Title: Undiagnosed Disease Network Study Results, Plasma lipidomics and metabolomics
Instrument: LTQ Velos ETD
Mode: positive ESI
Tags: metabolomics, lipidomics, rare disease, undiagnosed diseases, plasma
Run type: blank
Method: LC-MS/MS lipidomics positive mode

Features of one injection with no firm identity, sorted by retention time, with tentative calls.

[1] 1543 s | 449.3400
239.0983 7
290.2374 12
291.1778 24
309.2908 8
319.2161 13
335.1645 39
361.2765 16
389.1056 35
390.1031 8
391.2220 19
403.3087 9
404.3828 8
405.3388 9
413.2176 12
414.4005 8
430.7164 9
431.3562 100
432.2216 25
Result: Best ion formula, uncertain: C26H45N2O4+. This scan alone may not settle the call.

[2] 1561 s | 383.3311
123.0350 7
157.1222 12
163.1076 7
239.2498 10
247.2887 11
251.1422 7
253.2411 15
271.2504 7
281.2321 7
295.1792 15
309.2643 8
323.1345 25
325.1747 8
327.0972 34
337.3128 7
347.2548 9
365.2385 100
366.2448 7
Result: By mass alone: 163.1076 C6H15N2O3+, 157.1222 C9H17O2+.

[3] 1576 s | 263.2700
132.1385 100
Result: Best ion formula, uncertain: C14H35N2O2+. (p = 0.74).
Peak formulas, by exact mass: 132.1385 C7H18NO+
